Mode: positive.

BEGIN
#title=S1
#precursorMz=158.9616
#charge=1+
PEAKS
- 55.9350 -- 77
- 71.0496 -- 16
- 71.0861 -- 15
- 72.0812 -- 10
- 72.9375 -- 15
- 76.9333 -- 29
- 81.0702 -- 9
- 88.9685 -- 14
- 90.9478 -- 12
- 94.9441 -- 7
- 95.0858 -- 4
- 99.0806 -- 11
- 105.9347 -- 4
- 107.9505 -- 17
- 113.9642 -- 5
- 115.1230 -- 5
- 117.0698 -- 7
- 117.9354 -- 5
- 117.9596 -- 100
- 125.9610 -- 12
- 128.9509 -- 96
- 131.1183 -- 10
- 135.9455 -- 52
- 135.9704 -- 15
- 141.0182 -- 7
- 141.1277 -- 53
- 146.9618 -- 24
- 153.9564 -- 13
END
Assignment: Likely inorganic or metal-containing ion. Retention time: 6.8 min.

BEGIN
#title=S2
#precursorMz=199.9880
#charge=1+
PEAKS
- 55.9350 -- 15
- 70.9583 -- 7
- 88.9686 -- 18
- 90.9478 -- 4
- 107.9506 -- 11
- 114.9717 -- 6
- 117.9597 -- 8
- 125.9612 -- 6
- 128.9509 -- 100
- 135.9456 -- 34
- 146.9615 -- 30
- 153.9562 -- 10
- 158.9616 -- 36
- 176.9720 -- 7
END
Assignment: Likely inorganic or metal-containing ion. Retention time: 6.7 min.

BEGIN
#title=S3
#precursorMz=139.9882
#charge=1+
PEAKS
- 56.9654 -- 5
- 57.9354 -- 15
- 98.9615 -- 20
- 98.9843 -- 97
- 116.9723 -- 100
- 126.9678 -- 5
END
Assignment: Likely inorganic or metal-containing ion. Retention time: 6.5 min.

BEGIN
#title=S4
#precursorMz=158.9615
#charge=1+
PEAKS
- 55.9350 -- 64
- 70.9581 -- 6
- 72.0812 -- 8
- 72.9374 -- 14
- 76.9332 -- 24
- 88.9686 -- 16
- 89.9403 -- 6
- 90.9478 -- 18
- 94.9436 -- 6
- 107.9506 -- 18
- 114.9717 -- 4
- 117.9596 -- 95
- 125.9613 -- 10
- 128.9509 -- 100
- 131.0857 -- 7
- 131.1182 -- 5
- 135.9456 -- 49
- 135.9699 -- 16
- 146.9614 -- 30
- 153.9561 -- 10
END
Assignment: Likely inorganic or metal-containing ion. Retention time: 6.4 min.

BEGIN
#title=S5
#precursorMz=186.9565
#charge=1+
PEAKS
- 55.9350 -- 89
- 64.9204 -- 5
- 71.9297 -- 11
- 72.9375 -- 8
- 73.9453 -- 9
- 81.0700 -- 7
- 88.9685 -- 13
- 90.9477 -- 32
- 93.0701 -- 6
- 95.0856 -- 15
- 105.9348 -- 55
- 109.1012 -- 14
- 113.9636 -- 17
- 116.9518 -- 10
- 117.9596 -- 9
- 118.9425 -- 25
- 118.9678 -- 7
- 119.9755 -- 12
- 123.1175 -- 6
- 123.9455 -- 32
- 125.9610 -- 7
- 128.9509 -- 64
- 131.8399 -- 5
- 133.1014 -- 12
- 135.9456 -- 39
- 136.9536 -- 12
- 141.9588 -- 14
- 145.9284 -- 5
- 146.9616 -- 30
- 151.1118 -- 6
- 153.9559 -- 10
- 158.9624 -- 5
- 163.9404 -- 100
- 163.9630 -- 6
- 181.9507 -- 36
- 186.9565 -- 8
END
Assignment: Likely inorganic or metal-containing ion. Retention time: 6.5 min.

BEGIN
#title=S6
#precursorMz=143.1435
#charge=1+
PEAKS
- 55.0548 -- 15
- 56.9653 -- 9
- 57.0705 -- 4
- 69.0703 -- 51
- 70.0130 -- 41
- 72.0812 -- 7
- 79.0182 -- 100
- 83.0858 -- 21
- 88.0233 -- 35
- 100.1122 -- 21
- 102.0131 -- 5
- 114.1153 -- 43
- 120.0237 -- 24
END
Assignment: Likely formula C9H18O ([M+H]+, ion C9H19O+). Much of the strong signal is not assigned to this ion. Retention time: 6.6 min.

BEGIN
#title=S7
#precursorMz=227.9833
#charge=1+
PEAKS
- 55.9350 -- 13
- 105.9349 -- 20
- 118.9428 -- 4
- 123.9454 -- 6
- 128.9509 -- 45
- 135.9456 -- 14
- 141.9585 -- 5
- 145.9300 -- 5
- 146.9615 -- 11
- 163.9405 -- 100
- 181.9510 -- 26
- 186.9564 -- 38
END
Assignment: Likely inorganic or metal-containing ion. Retention time: 6.4 min.

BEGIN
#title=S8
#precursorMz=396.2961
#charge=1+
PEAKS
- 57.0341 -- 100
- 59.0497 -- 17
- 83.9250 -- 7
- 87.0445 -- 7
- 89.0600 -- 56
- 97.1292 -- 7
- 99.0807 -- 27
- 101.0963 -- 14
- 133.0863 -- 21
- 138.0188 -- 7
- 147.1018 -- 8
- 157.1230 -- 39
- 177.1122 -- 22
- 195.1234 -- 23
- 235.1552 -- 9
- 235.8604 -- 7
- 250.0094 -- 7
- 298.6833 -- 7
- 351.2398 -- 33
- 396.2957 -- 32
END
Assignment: Tentative composition C19H42NO7+. The call may need more than this one scan. Retention time: 6.6 min.
Ranked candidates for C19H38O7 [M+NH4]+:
- C=CCOCC(C)OCC(C)OCC(C)OCC(C)OCCOCCO (in silico): 6%
- C=CCOCC(C)OCC(C)OCC(C)OCC(C)OCC(O)COC (in silico): 4%
- not listed: 90%

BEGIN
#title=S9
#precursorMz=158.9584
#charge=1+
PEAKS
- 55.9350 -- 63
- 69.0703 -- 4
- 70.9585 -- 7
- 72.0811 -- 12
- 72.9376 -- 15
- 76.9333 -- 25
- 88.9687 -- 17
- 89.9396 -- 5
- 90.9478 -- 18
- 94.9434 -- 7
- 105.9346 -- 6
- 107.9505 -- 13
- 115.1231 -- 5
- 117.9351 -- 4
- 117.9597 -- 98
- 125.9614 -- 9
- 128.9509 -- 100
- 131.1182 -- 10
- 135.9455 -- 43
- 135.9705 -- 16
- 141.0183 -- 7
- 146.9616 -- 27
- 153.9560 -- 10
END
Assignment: Likely inorganic or metal-containing ion. Retention time: 6.6 min.

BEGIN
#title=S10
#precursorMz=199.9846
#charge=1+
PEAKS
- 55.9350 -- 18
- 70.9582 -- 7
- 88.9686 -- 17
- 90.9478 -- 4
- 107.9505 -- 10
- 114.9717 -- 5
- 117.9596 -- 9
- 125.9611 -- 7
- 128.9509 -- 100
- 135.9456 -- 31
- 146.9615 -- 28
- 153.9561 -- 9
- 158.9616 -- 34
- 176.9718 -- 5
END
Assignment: Likely inorganic or metal-containing ion. Retention time: 6.6 min.

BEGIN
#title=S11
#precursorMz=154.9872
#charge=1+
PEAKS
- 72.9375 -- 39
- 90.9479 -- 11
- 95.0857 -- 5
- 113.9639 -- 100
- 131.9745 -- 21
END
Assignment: Likely inorganic or metal-containing ion. Retention time: 6.6 min.

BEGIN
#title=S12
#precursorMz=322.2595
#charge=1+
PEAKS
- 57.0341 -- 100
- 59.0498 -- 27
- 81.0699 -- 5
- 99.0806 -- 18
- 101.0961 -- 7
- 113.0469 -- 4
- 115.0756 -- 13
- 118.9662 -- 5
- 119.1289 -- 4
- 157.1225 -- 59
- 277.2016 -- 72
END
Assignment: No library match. Ranked ion formulas (unconfirmed): C16H36NO5+ (81% of fragment height). Neutral losses: C2H7N to 277.2016. Fragments with one fitting formula: 115.0756 C6H11O2+, 101.0961 C6H13O+, 99.0806 C6H11O+, 81.0699 C6H9+, 57.0341 C3H5O+. Retention time: 6.8 min.

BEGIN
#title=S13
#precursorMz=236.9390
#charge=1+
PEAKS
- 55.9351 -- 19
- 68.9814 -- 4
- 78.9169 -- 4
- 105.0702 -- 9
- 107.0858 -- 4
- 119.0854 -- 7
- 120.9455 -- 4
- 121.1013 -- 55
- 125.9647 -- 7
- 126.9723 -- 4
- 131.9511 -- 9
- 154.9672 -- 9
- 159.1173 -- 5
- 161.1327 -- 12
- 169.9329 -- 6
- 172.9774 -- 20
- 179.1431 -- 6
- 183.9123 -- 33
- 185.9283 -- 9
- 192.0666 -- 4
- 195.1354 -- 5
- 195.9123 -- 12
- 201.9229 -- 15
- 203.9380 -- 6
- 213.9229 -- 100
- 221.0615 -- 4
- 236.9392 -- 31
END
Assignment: Likely inorganic or metal-containing ion. Retention time: 6.6 min.

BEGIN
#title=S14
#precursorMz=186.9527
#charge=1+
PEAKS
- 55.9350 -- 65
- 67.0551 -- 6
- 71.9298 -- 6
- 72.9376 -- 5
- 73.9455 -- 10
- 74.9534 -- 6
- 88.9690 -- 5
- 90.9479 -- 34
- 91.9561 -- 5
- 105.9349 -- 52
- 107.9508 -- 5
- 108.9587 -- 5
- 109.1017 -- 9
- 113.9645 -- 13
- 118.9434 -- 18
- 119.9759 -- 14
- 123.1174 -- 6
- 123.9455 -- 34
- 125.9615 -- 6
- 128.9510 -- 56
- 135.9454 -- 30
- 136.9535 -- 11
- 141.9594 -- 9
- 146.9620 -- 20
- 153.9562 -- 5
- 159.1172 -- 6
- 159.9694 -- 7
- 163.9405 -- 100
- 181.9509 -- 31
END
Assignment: Likely inorganic or metal-containing ion. Retention time: 6.6 min.

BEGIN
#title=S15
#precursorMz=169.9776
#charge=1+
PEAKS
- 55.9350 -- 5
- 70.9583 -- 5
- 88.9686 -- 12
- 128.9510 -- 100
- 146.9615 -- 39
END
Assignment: Likely inorganic or metal-containing ion. Retention time: 6.3 min.

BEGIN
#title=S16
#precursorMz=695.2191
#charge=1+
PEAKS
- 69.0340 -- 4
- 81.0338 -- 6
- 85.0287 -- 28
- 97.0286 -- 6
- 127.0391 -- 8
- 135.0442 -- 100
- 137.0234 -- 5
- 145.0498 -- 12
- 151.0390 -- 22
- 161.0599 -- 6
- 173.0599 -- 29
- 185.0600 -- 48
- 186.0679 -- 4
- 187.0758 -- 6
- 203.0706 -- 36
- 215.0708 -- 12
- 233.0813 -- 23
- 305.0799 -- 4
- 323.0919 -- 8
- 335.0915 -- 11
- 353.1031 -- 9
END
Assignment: Tentatively OCC1OC(OC2C(O)C(CO)OC(Oc3cc4c(cc3C3OCC5C(c6ccc7c(c6)OCO7)OCC35)OCO4)C2O)C(O)C(O)C1O or a related isomer (C32H38O17, [M+H]+). Class: Lignan glycosides. Retention time: 6.8 min.
Ranked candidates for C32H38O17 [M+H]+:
- Neocuscutoside C, OCC1OC(OCC2OC(Oc3cc4c(cc3C3OCC5C(c6ccc7c(c6)OCO7)OCC35)OCO4)C(O)C(O)C2O)C(O)C(O)C1O: 20%
- Sesaminol glucosyl-(1->2)-glucoside, OCC1OC(OC2C(Oc3cc4c(cc3C3OCC5C(c6ccc7c(c6)OCO7)OCC35)OCO4)OC(CO)C(O)C2O)C(O)C(O)C1O: 16%
- OCC1OC(OC2C(CO)OC(Oc3cc4c(cc3C3OCC5C(c6ccc7c(c6)OCO7)OCC35)OCO4)C(O)C2O)C(O)C(O)C1O: 7%
- OCC1OC(OC2C(O)C(CO)OC(Oc3cc4c(cc3C3OCC5C(c6ccc7c(c6)OCO7)OCC35)OCO4)C2O)C(O)C(O)C1O: 4%
- not listed: 53%

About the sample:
Acquired on: Q Exactive
Extract: methanol-water 1:1
Material: Burger
Method: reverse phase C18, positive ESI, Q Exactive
Title: Burger ingredients common human diet
